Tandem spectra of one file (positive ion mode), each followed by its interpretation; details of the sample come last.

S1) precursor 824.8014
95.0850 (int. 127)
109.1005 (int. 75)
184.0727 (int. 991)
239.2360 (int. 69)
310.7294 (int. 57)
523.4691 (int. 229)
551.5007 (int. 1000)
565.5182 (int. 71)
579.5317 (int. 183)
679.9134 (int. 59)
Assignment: Small ions: 109.1005 C8H13+, 95.0850 C7H11+. RT 72.9 min.

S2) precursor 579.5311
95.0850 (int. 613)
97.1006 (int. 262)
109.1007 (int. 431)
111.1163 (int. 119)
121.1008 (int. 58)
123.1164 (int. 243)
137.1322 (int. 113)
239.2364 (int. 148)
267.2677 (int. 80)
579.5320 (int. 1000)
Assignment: Best ion formula, uncertain: C37H71O4+. RT 73.0 min.
Peaks: 579.5320: precursor; 267.2677: C18H35O+; 239.2364: C16H31O+; 137.1322: C10H17+; 123.1164: C9H15+; 121.1008: C9H13+; 111.1163: C8H15+; 109.1007: C8H13+; 97.1006: C7H13+; 95.0850: C7H11+

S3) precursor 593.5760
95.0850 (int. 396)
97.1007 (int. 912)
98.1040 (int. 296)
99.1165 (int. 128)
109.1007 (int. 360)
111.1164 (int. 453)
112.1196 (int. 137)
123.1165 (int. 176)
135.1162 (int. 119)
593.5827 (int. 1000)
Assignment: Small ions: 135.1162 C10H15+, 123.1165 C9H15+, 111.1164 C8H15+, 109.1007 C8H13+, 99.1165 C7H15+, 97.1007 C7H13+, 95.0850 C7H11+. RT 73.0 min.

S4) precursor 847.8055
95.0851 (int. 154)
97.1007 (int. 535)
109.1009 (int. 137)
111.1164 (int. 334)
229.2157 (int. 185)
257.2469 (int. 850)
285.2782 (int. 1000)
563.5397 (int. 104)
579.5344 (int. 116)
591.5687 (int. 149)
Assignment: Best ion formula, uncertain: C55H107O5+. RT 73.1 min.
Peaks: 591.5687: C39H75O3+; 579.5344: C37H71O4+; 563.5397: C37H71O3+; 285.2782: C18H37O2+; 257.2469: C16H33O2+; 229.2157: C14H29O2+; 111.1164: C8H15+; 109.1009: C8H13+; 97.1007: C7H13+; 95.0851: C7H11+

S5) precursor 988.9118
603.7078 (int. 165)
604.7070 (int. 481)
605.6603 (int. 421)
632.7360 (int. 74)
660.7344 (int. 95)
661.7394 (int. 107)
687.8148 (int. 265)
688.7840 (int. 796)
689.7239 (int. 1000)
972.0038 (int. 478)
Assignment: Composition C63H120NO6+; not identified further. The selected precursor is its M+2 isotope peak. RT 73.2 min.

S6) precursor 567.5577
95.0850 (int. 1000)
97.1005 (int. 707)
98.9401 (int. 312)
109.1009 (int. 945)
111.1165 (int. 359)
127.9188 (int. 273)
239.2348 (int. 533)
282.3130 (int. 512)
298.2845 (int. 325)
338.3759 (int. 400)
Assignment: Best ion formula, uncertain: C39H71N2+. This scan alone may not settle the call. (p = 0.73). RT 73.2 min.
Peaks: 338.3759: C23H48N+; 111.1165: C8H15+; 109.1009: C8H13+; 97.1005: C7H13+; 95.0850: C7H11+

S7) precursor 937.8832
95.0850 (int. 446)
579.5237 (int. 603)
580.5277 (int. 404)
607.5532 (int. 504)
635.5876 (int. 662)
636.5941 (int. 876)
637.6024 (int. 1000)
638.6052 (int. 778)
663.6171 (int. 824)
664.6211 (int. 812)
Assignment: Small ions: 95.0850 C7H11+. RT 73.3 min.

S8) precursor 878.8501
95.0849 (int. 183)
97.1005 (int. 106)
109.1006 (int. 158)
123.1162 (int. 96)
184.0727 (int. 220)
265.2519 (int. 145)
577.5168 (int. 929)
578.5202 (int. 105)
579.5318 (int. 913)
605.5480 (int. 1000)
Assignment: Best ion formula, uncertain: C56H112NO5+. This scan alone may not settle the call. Some main peaks are unassigned, so the spectrum may be mixed. RT 73.4 min.

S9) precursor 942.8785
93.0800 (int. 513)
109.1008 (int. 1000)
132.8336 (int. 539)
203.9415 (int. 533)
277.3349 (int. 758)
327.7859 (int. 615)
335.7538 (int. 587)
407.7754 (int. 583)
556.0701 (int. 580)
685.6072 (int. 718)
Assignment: Best ion formula, uncertain: C61H116NO5+. RT 73.4 min.

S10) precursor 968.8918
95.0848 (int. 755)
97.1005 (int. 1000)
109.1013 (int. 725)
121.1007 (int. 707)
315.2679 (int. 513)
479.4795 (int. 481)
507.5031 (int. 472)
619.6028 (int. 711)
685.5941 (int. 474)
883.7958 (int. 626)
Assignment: Best ion formula, uncertain: C63H118NO5+. This scan alone may not settle the call. (p = 0.71). RT 73.4 min.
Peaks: 883.7958: C57H105NO5+•; 479.4795: C32H63O2+; 315.2679: C22H35O+; 121.1007: C9H13+; 109.1013: C8H13+; 97.1005: C7H13+; 95.0848: C7H11+

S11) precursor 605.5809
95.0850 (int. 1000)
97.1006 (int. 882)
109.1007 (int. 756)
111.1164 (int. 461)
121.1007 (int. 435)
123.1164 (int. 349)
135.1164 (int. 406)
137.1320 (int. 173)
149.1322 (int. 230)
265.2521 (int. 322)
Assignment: Formula candidates: C40H77O3+ 0.52. The first would be C40H76O3 as [M+H]+. Assuming C40H77O3+: assigned ions: 265.2521 C18H33O+, 149.1322 C11H17+, 137.1320 C10H17+, 135.1164 C10H15+, 123.1164 C9H15+, 121.1007 C9H13+, 111.1164 C8H15+, 109.1007 C8H13+, 97.1006 C7H13+, 95.0850 C7H11+. RT 73.5 min.

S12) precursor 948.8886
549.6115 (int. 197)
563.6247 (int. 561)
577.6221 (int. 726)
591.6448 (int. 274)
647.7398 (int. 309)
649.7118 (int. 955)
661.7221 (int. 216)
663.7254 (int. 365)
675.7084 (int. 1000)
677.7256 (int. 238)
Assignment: Best ion formula, uncertain: C60H118NO6+. RT 73.6 min.

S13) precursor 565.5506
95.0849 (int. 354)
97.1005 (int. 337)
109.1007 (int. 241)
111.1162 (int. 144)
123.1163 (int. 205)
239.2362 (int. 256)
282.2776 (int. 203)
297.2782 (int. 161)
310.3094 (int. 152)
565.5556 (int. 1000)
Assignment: Small ions: 123.1163 C9H15+, 111.1162 C8H15+, 109.1007 C8H13+, 97.1005 C7H13+, 95.0849 C7H11+. Formula candidates: C37H73O3+ 0.43. RT 73.6 min.

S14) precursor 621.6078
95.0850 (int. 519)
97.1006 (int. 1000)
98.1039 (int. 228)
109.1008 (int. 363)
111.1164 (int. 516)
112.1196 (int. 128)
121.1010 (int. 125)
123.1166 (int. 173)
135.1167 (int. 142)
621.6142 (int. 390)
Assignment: Small ions: 135.1167 C10H15+, 123.1166 C9H15+, 121.1010 C9H13+, 111.1164 C8H15+, 109.1008 C8H13+, 97.1006 C7H13+, 95.0850 C7H11+. RT 73.7 min.

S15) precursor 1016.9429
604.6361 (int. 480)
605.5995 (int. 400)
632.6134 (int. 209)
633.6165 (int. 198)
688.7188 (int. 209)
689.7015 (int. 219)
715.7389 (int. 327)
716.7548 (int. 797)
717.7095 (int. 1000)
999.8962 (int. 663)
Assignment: Best ion formula, uncertain: C65H124NO6+. The selected precursor is its M+2 isotope peak. RT 73.8 min.

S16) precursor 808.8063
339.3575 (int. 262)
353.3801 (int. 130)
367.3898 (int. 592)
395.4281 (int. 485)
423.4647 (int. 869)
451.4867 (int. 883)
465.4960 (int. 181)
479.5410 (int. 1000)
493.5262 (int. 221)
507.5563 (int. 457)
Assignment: Best ion formula, uncertain: C52H106NO4+. This scan alone may not settle the call. RT 73.8 min.

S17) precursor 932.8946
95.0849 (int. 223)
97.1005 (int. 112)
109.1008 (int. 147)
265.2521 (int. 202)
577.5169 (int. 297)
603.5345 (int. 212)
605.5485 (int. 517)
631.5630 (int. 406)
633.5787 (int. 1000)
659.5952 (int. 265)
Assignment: Best ion formula, uncertain: C60H118NO5+. RT 73.8 min.
Peaks: 633.5787: C41H77O4+; 605.5485: C39H73O4+; 577.5169: C37H69O4+; 265.2521: C18H33O+; 109.1008: C8H13+; 97.1005: C7H13+; 95.0849: C7H11+

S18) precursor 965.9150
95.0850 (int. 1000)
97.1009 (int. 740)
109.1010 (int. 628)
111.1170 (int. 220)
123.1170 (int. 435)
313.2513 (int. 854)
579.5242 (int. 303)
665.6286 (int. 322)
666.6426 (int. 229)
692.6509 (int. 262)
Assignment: Small ions: 123.1170 C9H15+, 111.1170 C8H15+, 109.1010 C8H13+, 97.1009 C7H13+, 95.0850 C7H11+. RT 73.9 min.

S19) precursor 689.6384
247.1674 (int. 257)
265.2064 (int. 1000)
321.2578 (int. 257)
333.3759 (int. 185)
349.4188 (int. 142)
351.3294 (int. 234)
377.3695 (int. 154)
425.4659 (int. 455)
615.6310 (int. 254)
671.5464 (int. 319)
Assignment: Best ion formula, uncertain: C45H85O4+. This scan alone may not settle the call. RT 73.9 min.

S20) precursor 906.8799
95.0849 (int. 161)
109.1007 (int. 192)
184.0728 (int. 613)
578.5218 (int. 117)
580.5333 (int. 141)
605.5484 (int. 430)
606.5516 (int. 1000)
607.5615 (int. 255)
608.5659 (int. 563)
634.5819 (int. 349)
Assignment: Small ions: 109.1007 C8H13+, 95.0849 C7H11+. RT 73.9 min.

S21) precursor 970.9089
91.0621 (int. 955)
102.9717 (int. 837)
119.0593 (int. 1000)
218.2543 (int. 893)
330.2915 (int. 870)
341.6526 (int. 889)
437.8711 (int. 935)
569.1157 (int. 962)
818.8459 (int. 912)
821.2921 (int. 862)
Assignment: Best ion formula, uncertain: C63H120NO5+. This scan alone may not settle the call. RT 74.0 min.

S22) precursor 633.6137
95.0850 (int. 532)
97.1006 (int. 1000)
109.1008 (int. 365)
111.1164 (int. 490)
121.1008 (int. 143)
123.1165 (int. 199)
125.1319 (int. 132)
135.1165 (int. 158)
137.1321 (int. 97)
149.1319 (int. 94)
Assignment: Formula candidates: C42H81O3+ 0.81. The first would be C42H80O3 as [M+H]+. Assuming C42H81O3+: peaks explained: 149.1319 C11H17+, 137.1321 C10H17+, 135.1165 C10H15+, 125.1319 C9H17+, 123.1165 C9H15+, 121.1008 C9H13+, 111.1164 C8H15+, 109.1008 C8H13+, 97.1006 C7H13+, 95.0850 C7H11+. RT 74.0 min.

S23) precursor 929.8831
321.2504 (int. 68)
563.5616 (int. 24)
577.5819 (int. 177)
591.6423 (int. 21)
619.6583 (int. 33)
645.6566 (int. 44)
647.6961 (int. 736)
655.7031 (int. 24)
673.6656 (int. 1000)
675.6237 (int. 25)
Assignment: Best ion formula, uncertain: C61H117O5+. This scan alone may not settle the call. RT 74.2 min.

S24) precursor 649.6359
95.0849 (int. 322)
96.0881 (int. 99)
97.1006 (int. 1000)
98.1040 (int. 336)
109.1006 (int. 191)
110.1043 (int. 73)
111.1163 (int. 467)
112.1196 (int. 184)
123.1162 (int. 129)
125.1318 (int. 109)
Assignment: Small ions: 125.1318 C9H17+, 123.1162 C9H15+, 111.1163 C8H15+, 109.1006 C8H13+, 97.1006 C7H13+, 95.0849 C7H11+. RT 74.2 min.

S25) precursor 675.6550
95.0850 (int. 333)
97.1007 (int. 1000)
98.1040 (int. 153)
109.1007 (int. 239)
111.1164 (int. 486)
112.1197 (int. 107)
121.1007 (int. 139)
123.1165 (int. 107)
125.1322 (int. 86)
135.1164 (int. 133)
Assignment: Small ions: 135.1164 C10H15+, 125.1322 C9H17+, 123.1165 C9H15+, 121.1007 C9H13+, 111.1164 C8H15+, 109.1007 C8H13+, 97.1007 C7H13+, 95.0850 C7H11+. RT 74.3 min.

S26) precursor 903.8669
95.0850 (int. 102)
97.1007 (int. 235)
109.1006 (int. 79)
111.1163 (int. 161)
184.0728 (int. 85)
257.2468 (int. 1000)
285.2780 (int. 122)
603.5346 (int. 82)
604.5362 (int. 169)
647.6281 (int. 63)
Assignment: Best ion formula, uncertain: C59H115O5+. RT 74.3 min.
Peaks: 285.2780: C18H37O2+; 257.2468: C16H33O2+; 111.1163: C8H15+; 109.1006: C8H13+; 97.1007: C7H13+; 95.0850: C7H11+

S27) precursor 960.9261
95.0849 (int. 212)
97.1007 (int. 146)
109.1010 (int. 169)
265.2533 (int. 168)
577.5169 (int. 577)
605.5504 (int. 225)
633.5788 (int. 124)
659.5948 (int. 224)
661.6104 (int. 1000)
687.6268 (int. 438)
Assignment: Likely formula C62H118O5 ([M+NH4]+, ion C62H122NO5+). (p = 0.73). RT 74.4 min.
Peaks: 661.6104: C43H81O4+; 633.5788: C41H77O4+; 605.5504: C39H73O4+; 577.5169: C37H69O4+; 109.1010: C8H13+; 97.1007: C7H13+; 95.0849: C7H11+

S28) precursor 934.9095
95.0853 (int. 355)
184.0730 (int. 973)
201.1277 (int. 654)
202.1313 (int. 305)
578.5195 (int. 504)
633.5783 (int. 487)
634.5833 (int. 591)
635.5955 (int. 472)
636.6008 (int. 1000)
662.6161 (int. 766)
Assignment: Small ions: 95.0853 C7H11+. RT 74.5 min.

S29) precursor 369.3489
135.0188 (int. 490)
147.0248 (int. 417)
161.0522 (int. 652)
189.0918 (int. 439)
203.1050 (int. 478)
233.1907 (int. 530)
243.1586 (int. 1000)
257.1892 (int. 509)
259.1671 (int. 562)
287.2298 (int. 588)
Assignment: Composition C27H45+; not identified further. This scan alone may not settle the call. Some main peaks are unassigned, so the spectrum may be mixed. RT 74.5 min.

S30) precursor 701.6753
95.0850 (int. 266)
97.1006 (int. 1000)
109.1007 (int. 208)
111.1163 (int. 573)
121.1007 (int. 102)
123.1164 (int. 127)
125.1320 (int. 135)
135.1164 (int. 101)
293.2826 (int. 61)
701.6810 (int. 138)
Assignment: Formula candidates: C47H89O3+ 0.89. The first would be C47H88O3 as [M+H]+. Assuming C47H89O3+: assigned ions: 293.2826 C20H37O+, 135.1164 C10H15+, 125.1320 C9H17+, 123.1164 C9H15+, 121.1007 C9H13+, 111.1163 C8H15+, 109.1007 C8H13+, 97.1006 C7H13+, 95.0850 C7H11+. RT 74.7 min.

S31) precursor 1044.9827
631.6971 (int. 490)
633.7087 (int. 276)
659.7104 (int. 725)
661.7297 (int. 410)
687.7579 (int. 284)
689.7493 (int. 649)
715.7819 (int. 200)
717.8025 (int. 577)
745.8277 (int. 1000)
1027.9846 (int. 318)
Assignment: Best ion formula, uncertain: C67H130NO6+. This scan alone may not settle the call. RT 74.8 min.

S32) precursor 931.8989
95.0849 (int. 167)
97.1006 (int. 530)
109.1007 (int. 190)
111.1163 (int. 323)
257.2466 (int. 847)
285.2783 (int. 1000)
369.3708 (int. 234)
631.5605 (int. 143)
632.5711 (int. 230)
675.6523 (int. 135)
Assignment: Best ion formula, uncertain: C61H119O5+. RT 74.8 min.
Peaks: 632.5711: C41H76O4+•; 369.3708: C24H49O2+; 285.2783: C18H37O2+; 257.2466: C16H33O2+; 111.1163: C8H15+; 109.1007: C8H13+; 97.1006: C7H13+; 95.0849: C7H11+

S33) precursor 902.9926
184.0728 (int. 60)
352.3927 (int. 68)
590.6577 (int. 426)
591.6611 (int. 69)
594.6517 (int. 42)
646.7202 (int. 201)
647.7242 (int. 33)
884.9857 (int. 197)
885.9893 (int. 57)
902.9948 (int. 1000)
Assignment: Best ion formula, uncertain: C62H128NO+. (p = 0.57). RT 74.9 min.
Chance of each structure for C62H127NO [M+H]+: CCCCCCCCCCCCCCCCCCCCCC[N+]([O-])(CCCCCCCCCCCCCCCCCC)CCCCCCCCCCCCCCCCCCCCCC (in silico), p=0.17; none of these, p=0.83
Peaks: 902.9948: precursor; 884.9857: C62H126N+ (H2O lost); 646.7202: C45H92N+; 594.6517: C40H84NO+; 590.6577: C41H84N+; 352.3927: C24H50N+

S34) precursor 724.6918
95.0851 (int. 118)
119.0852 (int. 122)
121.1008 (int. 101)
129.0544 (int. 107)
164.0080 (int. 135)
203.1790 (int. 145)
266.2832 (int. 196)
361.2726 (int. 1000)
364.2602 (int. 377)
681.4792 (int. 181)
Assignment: Best ion formula, uncertain: C49H90NO2+. This scan alone may not settle the call. Some main peaks are unassigned, so the spectrum may be mixed. RT 75.0 min.

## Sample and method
Organism: Homo sapiens
Acquired on: LTQ Orbitrap Velos
Preparation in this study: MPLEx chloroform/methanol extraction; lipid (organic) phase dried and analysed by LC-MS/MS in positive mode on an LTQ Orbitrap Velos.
Material: Calu-3 2B4 cells
Method: lipidomics, positive mode
Time: 3 hours
Treatment: MERS-CoV expressing RFP infection
Project: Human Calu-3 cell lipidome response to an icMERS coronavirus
